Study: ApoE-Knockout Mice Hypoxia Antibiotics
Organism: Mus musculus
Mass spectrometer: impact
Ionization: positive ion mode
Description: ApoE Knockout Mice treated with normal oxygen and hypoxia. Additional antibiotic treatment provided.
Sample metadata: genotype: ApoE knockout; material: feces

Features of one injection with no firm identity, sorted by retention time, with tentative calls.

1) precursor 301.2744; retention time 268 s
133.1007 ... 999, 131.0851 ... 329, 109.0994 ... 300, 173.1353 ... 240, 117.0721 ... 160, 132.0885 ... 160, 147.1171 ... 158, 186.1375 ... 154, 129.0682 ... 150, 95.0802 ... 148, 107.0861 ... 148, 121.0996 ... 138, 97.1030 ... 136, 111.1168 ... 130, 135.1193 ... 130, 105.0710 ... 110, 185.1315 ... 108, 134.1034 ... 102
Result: Best ion formula, uncertain: C18H37O3+. This scan alone may not settle the call. Much of the strong signal is not assigned to this ion.

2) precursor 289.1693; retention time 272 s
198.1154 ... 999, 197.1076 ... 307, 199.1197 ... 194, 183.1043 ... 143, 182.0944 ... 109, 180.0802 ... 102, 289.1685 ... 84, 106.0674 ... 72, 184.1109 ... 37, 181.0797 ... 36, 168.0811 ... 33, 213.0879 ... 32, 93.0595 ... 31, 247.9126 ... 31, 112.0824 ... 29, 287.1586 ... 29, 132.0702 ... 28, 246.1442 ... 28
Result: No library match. Tentative formulas, best first: C20H21N2+ (44% of fragment height). The first would be C20H20N2 as [M+H]+. Assuming C20H21N2+: fragments: 197.1076 C13H13N2+, 180.0802 C13H10N+.

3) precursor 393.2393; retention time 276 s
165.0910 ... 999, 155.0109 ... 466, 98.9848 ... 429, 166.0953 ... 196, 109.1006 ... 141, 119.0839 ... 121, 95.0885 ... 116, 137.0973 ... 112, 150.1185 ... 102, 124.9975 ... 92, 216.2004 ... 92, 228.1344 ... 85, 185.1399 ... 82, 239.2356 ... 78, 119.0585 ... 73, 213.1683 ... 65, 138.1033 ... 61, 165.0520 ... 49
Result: Best ion formula, uncertain: C19H38O6P+. This scan alone may not settle the call. Estimated probability 0.84.
Assigned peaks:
- 98.9848 = H4O4P+
- 109.1006 = C8H13+
- 155.0109 = C3H8O5P+
- 165.0910 = C10H13O2+
